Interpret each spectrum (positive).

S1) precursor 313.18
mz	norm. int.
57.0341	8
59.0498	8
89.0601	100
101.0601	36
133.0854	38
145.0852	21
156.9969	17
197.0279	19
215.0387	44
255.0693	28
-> By mass alone: 101.0601 C5H9O2+, 89.0601 C4H9O2+, 59.0498 C3H7O+, 57.0341 C3H5O+. Commonly read as 89.0601 (polyethylene glycol unit), though other structures fit. Elutes at 510 s.

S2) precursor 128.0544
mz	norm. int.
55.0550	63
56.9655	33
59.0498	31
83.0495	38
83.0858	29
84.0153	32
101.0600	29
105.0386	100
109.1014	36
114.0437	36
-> By mass alone: 59.0498 C3H7O+, 55.0550 C4H7+. Elutes at 511 s.

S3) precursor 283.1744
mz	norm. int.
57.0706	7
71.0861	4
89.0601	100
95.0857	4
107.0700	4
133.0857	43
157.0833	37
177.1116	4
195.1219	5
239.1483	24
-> By mass alone: 89.0601 C4H9O2+, 57.0706 C4H9+. Commonly read as 89.0601 (polyethylene glycol unit), though other structures fit. Elutes at 511 s.

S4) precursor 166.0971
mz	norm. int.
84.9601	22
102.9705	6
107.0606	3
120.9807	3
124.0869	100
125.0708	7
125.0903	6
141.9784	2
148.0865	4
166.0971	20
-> By mass alone: 124.0869 C6H10N3+. Elutes at 513 s.

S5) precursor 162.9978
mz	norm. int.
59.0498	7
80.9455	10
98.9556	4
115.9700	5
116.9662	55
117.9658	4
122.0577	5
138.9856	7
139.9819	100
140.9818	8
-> Likely inorganic or metal-containing ion. Elutes at 513 s.

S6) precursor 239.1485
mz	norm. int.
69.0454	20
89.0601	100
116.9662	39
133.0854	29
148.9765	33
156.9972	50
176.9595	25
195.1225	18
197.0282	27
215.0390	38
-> By mass alone: 89.0601 C4H9O2+, 69.0454 C3H5N2+. Commonly read as 89.0601 (polyethylene glycol unit), though other structures fit. Elutes at 514 s.

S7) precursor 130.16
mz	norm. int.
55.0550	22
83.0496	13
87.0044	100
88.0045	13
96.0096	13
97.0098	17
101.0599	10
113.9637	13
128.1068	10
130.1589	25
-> Unknown. Elutes at 515 s.

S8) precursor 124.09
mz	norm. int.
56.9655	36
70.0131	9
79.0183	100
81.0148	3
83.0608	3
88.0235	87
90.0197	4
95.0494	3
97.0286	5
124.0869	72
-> No confident match or formula. Elutes at 515 s.

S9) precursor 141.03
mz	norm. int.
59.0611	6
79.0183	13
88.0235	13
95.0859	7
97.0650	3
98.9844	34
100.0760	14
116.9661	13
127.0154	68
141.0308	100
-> By mass alone: 79.0183 C5H3O+. Elutes at 516 s.

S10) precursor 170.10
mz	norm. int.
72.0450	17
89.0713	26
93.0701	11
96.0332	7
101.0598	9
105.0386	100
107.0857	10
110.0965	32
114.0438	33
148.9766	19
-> By mass alone: 110.0965 C7H12N+, 107.0857 C8H11+, 93.0701 C7H9+, 89.0713 C3H9N2O+. Elutes at 516 s.

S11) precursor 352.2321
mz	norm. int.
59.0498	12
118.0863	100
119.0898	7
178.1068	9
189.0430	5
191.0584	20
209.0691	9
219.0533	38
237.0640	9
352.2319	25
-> By mass alone: 118.0863 C5H12NO2+, 59.0498 C3H7O+. Elutes at 519 s.

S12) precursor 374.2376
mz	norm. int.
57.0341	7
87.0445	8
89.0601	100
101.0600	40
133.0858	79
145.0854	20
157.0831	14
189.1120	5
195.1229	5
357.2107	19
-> By mass alone: 101.0600 C5H9O2+, 89.0601 C4H9O2+, 87.0445 C4H7O2+, 57.0341 C3H5O+. Commonly read as 89.0601 (polyethylene glycol unit), though other structures fit. Elutes at 522 s.

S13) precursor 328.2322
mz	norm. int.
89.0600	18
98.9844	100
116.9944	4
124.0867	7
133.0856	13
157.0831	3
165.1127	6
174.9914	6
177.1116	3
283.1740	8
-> By mass alone: 165.1127 C7H17O4+, 124.0867 C6H10N3+, 89.0600 C4H9O2+. Commonly read as 89.0600 (polyethylene glycol unit), though other structures fit. Elutes at 523 s.

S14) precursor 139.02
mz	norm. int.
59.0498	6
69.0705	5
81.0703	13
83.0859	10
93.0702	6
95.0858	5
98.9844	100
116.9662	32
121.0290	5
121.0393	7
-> No annotation. Elutes at 524 s.

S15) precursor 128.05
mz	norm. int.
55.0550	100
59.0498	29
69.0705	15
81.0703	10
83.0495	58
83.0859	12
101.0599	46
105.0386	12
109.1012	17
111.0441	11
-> Unassigned. Elutes at 525 s.

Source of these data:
Organism or sample type: Streptomyces griseoflavus
Instrument: Q Exactive
Preparation in this study: LC-purified hormaomycin analysed on a Q Exactive mass spectrometer.
Sample: method: Q Exactive; material: hormaomycin (LC purified); strain: W384; run type: standard
Study: hormaomycin (Streptomyces griseoflavus W384)
Repository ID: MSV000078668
